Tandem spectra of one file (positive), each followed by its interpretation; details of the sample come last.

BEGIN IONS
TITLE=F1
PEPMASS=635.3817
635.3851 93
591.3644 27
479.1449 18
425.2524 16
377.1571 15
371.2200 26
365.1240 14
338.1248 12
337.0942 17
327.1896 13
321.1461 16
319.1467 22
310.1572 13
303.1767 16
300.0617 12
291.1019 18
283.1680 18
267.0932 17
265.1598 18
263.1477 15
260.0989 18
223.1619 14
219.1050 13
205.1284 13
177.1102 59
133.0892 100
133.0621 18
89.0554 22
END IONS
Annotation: Ion formula C28H59O15+; adduct and structure open. This scan alone may not settle the call. Much of the strong signal is not assigned to this ion. Observed at 3.0 min.

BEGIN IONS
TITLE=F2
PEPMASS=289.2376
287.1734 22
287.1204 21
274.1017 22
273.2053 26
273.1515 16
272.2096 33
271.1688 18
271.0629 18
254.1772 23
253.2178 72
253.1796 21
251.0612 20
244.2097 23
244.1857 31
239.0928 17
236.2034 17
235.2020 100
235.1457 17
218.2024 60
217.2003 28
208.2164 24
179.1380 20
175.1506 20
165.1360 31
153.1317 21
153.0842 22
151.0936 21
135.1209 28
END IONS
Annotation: Best ion formula, uncertain: C16H33O4+. This scan alone may not settle the call. Much of the strong signal is not assigned to this ion. Observed at 4.4 min.

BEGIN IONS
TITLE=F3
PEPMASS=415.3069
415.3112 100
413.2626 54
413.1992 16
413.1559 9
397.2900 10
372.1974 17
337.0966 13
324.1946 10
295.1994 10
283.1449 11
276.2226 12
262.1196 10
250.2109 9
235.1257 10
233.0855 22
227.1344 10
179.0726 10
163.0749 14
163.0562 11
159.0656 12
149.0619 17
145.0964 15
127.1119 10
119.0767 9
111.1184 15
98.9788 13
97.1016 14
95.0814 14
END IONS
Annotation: Fragments with one fitting formula: 111.1184 C8H15+, 97.1016 C7H13+. Formula: undetermined. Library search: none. Observed at 5.1 min.

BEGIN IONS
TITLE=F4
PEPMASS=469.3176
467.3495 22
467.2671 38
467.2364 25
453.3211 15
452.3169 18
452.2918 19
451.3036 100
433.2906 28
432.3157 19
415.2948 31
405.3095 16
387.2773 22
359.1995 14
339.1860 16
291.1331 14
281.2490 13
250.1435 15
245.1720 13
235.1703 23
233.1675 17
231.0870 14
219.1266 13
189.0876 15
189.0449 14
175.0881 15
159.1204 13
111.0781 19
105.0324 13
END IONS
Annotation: Mass differences fit NH3 to 452.2918. Formula: undetermined. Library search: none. Observed at 5.6 min.

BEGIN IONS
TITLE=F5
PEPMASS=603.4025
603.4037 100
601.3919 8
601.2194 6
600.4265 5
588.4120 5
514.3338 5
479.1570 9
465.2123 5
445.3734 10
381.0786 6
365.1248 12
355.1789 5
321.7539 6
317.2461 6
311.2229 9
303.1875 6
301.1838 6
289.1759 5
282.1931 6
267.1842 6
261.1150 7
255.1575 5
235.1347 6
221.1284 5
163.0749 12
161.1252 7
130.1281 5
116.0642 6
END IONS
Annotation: Best ion formula, uncertain: C30H60NaO10+. This ion alone may not settle the call. Observed at 7.0 min.

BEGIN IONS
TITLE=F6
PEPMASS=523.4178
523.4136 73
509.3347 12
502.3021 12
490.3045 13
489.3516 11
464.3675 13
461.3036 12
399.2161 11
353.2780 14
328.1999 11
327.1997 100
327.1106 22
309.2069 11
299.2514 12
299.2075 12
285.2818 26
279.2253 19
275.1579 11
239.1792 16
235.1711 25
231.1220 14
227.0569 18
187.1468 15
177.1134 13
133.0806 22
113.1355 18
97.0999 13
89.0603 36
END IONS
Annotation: Fragments with one fitting formula: 97.0999 C7H13+, 89.0603 C4H9O2+. Possible markers: 89.0603 (polyethylene glycol unit). Formula: undetermined. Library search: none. Observed at 7.1 min.

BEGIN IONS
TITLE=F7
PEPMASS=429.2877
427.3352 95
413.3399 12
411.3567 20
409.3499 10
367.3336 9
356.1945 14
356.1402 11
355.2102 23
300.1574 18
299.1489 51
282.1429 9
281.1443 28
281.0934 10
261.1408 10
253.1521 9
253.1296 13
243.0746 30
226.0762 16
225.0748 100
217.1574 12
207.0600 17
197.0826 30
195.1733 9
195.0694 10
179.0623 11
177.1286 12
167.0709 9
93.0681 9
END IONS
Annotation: Best ion formula, uncertain: C23H41O7+. This scan alone may not settle the call. Observed at 7.1 min.

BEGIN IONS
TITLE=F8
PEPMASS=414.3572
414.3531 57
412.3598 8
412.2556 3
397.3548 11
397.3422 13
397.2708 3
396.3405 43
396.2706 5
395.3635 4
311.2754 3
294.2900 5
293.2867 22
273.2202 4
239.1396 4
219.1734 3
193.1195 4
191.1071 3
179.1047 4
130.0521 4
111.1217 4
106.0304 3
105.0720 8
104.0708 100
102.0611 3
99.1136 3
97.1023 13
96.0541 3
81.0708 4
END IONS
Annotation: Best ion formula, uncertain: C24H48NO4+. Observed at 7.4 min.
Assigned peaks: 97.1023: C7H13+; 104.0708: C4H10NO2+; 293.2867: C20H37O+

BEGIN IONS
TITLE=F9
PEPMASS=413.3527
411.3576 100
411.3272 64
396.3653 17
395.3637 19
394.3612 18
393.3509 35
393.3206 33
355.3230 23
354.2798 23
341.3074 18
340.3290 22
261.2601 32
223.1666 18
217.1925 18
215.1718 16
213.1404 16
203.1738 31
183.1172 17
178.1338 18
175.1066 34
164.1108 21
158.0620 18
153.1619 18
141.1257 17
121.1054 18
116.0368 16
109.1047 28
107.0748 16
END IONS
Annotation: Mass differences fit HF to 393.3509, C3H9N to 354.2798. Formula: undetermined. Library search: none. Observed at 7.6 min.

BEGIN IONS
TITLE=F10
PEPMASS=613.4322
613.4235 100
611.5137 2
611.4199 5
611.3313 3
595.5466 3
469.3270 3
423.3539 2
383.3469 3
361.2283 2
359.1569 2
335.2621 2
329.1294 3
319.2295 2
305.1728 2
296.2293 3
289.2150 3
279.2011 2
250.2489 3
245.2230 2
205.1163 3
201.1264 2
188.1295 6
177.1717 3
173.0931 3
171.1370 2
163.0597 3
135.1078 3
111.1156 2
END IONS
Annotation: Best ion formula, uncertain: C32H62NaO9+. This ion alone may not settle the call. Observed at 8.3 min.

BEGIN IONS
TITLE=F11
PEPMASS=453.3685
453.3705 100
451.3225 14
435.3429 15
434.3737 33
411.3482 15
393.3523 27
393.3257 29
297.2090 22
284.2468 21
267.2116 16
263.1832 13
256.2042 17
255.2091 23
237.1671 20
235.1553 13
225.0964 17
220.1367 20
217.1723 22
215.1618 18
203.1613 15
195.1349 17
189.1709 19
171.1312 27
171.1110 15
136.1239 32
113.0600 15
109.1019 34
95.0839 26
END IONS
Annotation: Best ion formula, uncertain: C31H49O2+. This scan alone may not settle the call. Much of the strong signal is not assigned to this ion. Observed at 9.0 min.

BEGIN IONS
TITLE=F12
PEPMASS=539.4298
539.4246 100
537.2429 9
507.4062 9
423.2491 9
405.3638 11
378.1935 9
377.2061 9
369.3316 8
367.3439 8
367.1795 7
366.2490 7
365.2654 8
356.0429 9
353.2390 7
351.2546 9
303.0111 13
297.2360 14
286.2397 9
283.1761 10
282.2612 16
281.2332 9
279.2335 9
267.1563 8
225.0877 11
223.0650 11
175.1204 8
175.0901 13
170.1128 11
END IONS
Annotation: Mass differences fit CH4O to 507.4062. Formula: undetermined. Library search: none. Observed at 9.1 min.

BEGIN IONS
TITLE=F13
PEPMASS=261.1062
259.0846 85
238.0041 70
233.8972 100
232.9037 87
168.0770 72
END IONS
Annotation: Best ion formula, uncertain: C13H18NaO4+. This ion alone may not settle the call. Observed at 9.8 min.

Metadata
Organism: Homo sapiens
Instrument: maXis
Extract: 80% methanol
Treatment: decomposition of donor body outdoors
Clinical group: deceased
Material: skin swab
Method: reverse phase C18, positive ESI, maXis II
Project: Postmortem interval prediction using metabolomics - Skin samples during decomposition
